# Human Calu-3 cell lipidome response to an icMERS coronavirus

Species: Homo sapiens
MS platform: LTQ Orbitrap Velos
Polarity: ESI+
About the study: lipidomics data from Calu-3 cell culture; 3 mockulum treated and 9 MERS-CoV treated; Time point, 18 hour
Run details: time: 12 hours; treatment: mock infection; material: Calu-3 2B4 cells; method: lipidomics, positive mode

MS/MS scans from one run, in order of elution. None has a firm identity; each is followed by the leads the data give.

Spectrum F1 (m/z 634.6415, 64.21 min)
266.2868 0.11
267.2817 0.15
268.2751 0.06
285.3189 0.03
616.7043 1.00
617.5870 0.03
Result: Ion formula probably C42H82NO2+. The selected precursor is its M+2 isotope peak.

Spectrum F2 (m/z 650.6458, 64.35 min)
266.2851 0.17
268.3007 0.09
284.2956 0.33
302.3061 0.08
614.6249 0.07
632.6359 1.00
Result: A weak lead: Cer 42:1;O2, C42H83NO3, [M+H]+. (p = 0.67).
Peaks:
  266.2851: C18H36N+
  268.3007: C18H38N+
  284.2956: C18H38NO+
  302.3061: C18H40NO2+
  614.6249: C42H80NO+ loss of 2 H2O
  632.6359: C42H82NO2+ loss of H2O

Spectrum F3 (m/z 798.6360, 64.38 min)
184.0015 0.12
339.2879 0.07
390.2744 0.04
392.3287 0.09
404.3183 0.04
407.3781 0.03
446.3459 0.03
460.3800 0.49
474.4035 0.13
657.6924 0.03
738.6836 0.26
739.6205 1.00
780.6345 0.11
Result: Ion formula probably C46H89NO7P+. This scan alone may not settle the call.

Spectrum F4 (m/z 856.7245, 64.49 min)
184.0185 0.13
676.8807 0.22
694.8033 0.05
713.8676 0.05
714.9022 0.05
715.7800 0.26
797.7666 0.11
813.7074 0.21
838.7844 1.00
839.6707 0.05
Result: Ion formula probably C50H98NO9+. This scan alone may not settle the call. Some main peaks are unassigned, so the spectrum may be mixed.

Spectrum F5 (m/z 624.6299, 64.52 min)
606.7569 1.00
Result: Ion formula probably C40H82NO3+. Some main peaks are unassigned, so the spectrum may be mixed.

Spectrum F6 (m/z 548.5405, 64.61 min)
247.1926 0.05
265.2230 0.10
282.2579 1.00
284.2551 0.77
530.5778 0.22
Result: The ion is C36H70NO2+. This scan alone may not settle the call.

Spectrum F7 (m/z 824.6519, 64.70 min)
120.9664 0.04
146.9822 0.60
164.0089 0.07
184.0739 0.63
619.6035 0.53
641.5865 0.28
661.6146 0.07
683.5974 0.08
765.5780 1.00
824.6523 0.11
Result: Ion formula probably C46H92NNaO7P+. (p = 0.64).
Peaks:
  146.9822: C2H5NaO4P+
  164.0089: C2H8NNaO4P+
  619.6035: C41H79O3+
  661.6146: C43H81O4+
  765.5780: C43H83NaO7P+ loss of C3H9N
  824.6523: precursor

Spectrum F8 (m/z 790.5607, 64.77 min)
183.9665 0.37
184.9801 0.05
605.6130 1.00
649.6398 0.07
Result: C42H81NO10P+; most likely C42H80NO10P as [M+H]+. No structure assigned. Class: Glycerophospholipids. This scan alone may not settle the call. (p = 0.87)

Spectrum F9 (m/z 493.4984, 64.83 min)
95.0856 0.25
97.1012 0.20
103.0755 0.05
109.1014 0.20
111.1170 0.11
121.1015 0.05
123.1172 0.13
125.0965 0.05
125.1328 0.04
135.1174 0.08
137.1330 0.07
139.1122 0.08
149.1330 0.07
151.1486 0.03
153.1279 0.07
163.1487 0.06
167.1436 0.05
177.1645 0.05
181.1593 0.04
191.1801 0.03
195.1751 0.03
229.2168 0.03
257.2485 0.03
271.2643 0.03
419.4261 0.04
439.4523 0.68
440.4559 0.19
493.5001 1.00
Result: Ion formula probably C33H65O2+. This scan alone may not settle the call. (p = 0.72).
Peaks:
  95.0856: C7H11+
  97.1012: C7H13+
  103.0755: C5H11O2+
  109.1014: C8H13+
  111.1170: C8H15+
  121.1015: C9H13+
  123.1172: C9H15+
  125.0965: C8H13O+
  125.1328: C9H17+
  135.1174: C10H15+
  137.1330: C10H17+
  139.1122: C9H15O+
  149.1330: C11H17+
  151.1486: C11H19+
  153.1279: C10H17O+
  163.1487: C12H19+
  167.1436: C11H19O+
  177.1645: C13H21+
  181.1593: C12H21O+
  191.1801: C14H23+
  195.1751: C13H23O+
  229.2168: C14H29O2+
  257.2485: C16H33O2+
  271.2643: C17H35O2+
  419.4261: C29H55O+ loss of C4H10O
  439.4523: C29H59O2+ loss of C4H6
  493.5001: precursor

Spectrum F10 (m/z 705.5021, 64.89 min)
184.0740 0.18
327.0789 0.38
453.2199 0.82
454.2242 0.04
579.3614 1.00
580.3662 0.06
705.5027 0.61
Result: Ion formula probably C45H70O4P+. (p = 0.67).
Peaks:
  327.0789: C18H16O4P+
  453.2199: C27H34O4P+
  579.3614: C36H52O4P+
  705.5027: precursor
Possible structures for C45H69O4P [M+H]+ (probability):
  0.09 tris(2-nonylphenyl) phosphate, CCCCCCCCCc1ccccc1OP(=O)(Oc1ccccc1CCCCCCCCC)Oc1ccccc1CCCCCCCCC
  0.07 tris[2-(7-methyloctyl)phenyl] phosphate, CC(C)CCCCCCc1ccccc1OP(=O)(Oc1ccccc1CCCCCCC(C)C)Oc1ccccc1CCCCCCC(C)C
  0.07 tris(4-nonylphenyl) phosphate, CCCCCCCCCc1ccc(OP(=O)(Oc2ccc(CCCCCCCCC)cc2)Oc2ccc(CCCCCCCCC)cc2)cc1
  0.04 CCCCCCC(C)(C)c1ccc(OP(=O)(Oc2ccc(C(C)(C)CCCCCC)cc2)Oc2ccc(C(C)(C)CCCCCC)cc2)cc1 (in silico)
  0.73 something else

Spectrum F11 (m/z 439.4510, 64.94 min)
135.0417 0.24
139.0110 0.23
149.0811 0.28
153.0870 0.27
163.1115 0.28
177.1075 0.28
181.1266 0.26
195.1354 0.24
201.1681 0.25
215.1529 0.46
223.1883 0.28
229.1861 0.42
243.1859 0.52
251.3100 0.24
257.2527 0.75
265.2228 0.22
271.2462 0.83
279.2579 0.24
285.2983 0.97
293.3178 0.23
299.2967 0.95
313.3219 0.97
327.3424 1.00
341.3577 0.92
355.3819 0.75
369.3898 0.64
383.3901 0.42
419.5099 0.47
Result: Ion formula probably C29H59O2+. This scan alone may not settle the call. Some main peaks are unassigned, so the spectrum may be mixed.

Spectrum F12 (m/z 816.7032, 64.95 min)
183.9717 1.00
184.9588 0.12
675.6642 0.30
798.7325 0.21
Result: Ion formula probably C47H96N2O6P+. The selected precursor is its M+1 isotope peak.

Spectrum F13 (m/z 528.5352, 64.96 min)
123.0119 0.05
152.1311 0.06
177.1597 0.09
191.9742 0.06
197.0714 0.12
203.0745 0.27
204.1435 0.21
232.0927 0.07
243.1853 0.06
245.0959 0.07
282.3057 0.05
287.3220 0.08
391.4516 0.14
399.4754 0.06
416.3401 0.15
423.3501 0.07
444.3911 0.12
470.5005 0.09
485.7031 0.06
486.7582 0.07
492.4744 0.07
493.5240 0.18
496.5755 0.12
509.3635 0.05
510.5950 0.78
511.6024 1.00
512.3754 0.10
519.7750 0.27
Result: Ion formula probably C33H70NO3+. This scan alone may not settle the call. Some main peaks are unassigned, so the spectrum may be mixed.

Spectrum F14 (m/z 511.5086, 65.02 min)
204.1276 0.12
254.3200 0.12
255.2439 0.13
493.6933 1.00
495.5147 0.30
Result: The ion is C33H67O3+. This scan alone may not settle the call.

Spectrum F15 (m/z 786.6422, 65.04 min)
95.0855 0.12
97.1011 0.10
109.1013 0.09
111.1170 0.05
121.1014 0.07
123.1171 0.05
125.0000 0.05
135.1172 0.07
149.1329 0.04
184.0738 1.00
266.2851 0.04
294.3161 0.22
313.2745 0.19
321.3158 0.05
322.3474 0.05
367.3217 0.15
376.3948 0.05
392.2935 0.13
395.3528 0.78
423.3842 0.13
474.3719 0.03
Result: By mass alone: 135.1172 C10H15+, 121.1014 C9H13+, 109.1013 C8H13+, 97.1011 C7H13+, 95.0855 C7H11+.

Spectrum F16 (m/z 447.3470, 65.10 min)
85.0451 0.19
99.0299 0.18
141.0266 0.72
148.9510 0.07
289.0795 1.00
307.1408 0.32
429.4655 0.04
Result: Ion formula probably C28H47O4+. This scan alone may not settle the call. Some main peaks are unassigned, so the spectrum may be mixed.

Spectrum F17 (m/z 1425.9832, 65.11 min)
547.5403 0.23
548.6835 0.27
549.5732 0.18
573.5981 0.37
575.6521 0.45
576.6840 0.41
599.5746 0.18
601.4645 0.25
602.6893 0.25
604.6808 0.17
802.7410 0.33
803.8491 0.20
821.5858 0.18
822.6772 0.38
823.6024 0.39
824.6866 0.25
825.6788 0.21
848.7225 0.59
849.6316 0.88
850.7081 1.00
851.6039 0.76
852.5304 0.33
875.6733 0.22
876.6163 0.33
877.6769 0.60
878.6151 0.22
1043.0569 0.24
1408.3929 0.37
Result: Ion formula probably C79H143O17P2+. This ion alone may not settle the call. Some main peaks are unassigned, so the spectrum may be mixed.

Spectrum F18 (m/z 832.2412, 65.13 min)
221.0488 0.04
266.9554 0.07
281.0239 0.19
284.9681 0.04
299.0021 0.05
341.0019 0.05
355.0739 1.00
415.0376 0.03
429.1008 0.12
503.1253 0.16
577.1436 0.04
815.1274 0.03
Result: Likely siloxane background ion. This scan alone may not settle the call. (p = 0.93)

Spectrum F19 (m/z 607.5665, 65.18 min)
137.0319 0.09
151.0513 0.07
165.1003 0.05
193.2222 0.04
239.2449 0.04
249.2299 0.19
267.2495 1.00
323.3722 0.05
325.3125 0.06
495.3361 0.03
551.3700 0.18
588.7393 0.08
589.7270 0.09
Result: The ion is C39H75O4+. This scan alone may not settle the call.
